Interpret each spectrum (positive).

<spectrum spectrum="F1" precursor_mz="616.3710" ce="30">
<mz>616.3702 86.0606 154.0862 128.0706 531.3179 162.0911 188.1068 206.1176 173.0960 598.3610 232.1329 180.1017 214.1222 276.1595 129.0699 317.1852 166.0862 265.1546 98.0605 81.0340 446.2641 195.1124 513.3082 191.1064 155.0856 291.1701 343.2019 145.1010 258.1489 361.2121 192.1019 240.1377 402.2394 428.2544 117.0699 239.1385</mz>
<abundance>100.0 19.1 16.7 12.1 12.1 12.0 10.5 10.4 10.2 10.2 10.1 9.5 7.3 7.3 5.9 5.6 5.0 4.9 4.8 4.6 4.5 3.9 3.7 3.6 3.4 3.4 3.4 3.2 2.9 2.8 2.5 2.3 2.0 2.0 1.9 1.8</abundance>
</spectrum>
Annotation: Precursor loses H2O to 598.3610. Low-mass fragments fit 155.0856 C12H11+, 129.0699 C10H9+, 128.0706 C6H10NO2+, 117.0699 C9H9+, 98.0605 C5H8NO+, 86.0606 C4H8NO+, 81.0340 C5H5O+. Formula: undetermined. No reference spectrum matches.

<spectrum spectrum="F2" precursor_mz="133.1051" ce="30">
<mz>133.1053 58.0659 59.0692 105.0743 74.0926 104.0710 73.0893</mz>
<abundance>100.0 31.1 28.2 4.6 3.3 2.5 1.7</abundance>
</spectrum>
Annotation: Precursor loses C2H4 to 105.0743. Formula: undetermined. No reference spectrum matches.

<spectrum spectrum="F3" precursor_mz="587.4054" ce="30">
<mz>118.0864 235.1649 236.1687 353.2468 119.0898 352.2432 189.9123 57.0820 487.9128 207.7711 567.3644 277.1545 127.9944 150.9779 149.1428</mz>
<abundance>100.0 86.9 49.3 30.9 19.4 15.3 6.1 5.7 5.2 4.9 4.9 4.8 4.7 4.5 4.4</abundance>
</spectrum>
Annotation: Ion formula probably C34H55N2O6+.
Fragment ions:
  m/z 118.0864 C5H12NO2+
  m/z 235.1649 C10H23N2O4+
  m/z 277.1545 C15H21N2O3+

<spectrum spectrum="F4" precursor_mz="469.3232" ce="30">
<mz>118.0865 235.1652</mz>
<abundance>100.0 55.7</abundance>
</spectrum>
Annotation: Ion formula probably C20H45N4O8+.
Fragment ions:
  m/z 118.0865 C5H12NO2+
  m/z 235.1652 C10H23N2O4+

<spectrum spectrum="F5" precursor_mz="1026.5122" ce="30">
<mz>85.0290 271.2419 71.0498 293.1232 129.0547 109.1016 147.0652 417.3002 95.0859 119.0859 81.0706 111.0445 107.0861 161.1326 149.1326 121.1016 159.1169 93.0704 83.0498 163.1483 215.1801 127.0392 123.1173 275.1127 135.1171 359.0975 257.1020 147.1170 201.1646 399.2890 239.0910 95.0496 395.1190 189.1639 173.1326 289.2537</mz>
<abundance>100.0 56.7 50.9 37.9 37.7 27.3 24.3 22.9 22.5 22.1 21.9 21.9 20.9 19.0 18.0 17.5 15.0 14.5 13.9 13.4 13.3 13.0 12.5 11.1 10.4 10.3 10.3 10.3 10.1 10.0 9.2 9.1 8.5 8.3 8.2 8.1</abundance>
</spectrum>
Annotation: Tentatively C=CC(C)(CCC=C(C)CCC=C(C)CCC=C(C)COC1OC(COC(=O)CC(=O)O)C(OC2OC(C)C(O)C(O)C2O)C(O)C1O)OC1OC(CO)C(OC2OC(C)C(O)C(O)C2O)C(O)C1O or a related isomer (C47H76O23, [M+NH4]+). Likely class: Prenol lipids.
Ranked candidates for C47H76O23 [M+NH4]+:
  C=CC(C)(CCC=C(C)CCC=C(C)CCC=C(C)COC1OC(COC(=O)CC(=O)O)C(OC2OC(C)C(O)C(O)C2O)C(O)C1O)OC1OC(CO)C(OC2OC(C)C(O)C(O)C2O)C(O)C1O, p=40%
  Nicotianoside IV, C=CC(C)(CCC=C(C)CCC=C(C)CCC=C(C)COC1OC(CO)C(OC2OC(C)C(O)C(O)C2O)C(O)C1O)OC1OC(COC(=O)CC(=O)O)C(OC2OC(C)C(O)C(O)C2O)C(O)C1O, p=14%
  none of these, p=46%
Fragment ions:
  m/z 71.0498 C4H7O+
  m/z 81.0706 C6H9+
  m/z 83.0498 C5H7O+
  m/z 85.0290 C4H5O2+
  m/z 93.0704 C7H9+
  m/z 95.0496 C6H7O+
  m/z 95.0859 C7H11+
  m/z 107.0861 C8H11+
  m/z 109.1016 C8H13+
  m/z 111.0445 C6H7O2+
  m/z 119.0859 C9H11+
  m/z 121.1016 C9H13+
  m/z 123.1173 C9H15+
  m/z 127.0392 C6H7O3+
  m/z 129.0547 C6H9O3+
  m/z 135.1171 C10H15+
  m/z 147.0652 C6H11O4+
  m/z 147.1170 C11H15+
  m/z 149.1326 C11H17+
  m/z 159.1169 C12H15+
  m/z 161.1326 C12H17+
  m/z 163.1483 C12H19+
  m/z 173.1326 C13H17+
  m/z 189.1639 C14H21+
  m/z 201.1646 C15H21+
  m/z 215.1801 C16H23+
  m/z 257.1020 C12H17O6+
  m/z 271.2419 C20H31+
  m/z 275.1127 C12H19O7+
  m/z 289.2537 C20H33O+
  m/z 293.1232 C12H21O8+
  m/z 359.0975 C15H19O10+
  m/z 395.1190 C15H23O12+
  m/z 417.3002 C26H41O4+

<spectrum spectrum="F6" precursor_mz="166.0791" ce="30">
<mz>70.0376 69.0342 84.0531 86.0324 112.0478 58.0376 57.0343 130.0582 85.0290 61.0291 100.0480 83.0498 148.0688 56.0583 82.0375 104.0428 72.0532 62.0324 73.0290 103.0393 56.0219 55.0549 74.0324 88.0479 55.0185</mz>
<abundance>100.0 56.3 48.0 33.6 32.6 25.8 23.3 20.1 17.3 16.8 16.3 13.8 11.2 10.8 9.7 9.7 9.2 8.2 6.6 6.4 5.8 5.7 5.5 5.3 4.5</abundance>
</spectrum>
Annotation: Precursor loses H2O to 148.0688, 2 H2O to 130.0582, 3 H2O to 112.0478. Formula: undetermined. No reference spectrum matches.

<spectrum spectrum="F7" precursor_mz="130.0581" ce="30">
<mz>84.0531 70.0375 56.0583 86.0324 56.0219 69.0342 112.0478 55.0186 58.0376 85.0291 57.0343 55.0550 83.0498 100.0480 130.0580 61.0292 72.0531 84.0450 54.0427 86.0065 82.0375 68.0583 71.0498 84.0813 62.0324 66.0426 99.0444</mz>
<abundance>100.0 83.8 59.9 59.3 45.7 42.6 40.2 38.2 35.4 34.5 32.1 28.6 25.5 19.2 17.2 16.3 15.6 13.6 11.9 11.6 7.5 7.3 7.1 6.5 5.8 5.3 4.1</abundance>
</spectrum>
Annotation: Composition C6H9O3+; not identified further. What was isolated is the M+1 isotope of that ion.

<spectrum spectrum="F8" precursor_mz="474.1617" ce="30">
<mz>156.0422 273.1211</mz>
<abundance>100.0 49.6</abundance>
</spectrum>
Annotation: Candidate ion formulas, none certain: C20H28NO12+ 0.25. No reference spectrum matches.

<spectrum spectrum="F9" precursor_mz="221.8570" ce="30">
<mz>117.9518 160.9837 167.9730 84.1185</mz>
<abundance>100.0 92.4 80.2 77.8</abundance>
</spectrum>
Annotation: Reads as inorganic or metal-containing ion.

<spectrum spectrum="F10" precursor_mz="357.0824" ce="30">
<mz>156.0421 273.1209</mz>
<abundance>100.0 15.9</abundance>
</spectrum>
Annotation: Candidate ion formulas, none certain: C12H19N2NaO7P+ 0.17. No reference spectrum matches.

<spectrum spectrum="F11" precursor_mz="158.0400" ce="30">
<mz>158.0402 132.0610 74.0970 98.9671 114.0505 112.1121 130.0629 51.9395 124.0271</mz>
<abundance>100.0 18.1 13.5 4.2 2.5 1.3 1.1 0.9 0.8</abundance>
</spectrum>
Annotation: Precursor loses CO2 to 114.0505, C3H9N to 98.9671. Formula: undetermined. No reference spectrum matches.

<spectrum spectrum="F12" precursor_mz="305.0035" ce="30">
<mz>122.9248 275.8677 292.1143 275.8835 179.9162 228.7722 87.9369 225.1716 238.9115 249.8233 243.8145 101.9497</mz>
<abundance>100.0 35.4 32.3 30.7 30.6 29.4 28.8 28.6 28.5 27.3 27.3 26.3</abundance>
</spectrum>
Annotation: Reads as inorganic or metal-containing ion.

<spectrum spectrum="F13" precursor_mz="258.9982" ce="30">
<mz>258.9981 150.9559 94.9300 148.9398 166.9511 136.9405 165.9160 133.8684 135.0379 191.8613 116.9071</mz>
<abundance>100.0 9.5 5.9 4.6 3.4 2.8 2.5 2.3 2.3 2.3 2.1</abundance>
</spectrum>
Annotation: Reads as inorganic or metal-containing ion.

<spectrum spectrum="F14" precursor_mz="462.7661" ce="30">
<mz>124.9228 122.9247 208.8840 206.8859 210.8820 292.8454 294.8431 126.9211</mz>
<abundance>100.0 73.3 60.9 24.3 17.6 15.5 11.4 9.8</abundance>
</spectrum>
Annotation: Reads as inorganic or metal-containing ion.

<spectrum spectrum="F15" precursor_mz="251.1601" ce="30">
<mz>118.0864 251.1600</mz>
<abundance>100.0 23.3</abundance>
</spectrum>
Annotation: Tentatively O=C(CN(CCO)CCO)N(CCO)CCO (C10H22N2O5, [M+H]+).
Ranked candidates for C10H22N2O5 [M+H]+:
  O=C(CN(CCO)CCO)N(CCO)CCO, p=51%
  OCCN(C=C(CO)N(CO)CCO)CCO, p=11%
  none of these, p=38%
Fragment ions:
  m/z 118.0864 C5H12NO2+
  m/z 251.1600 C10H23N2O5+ (precursor)
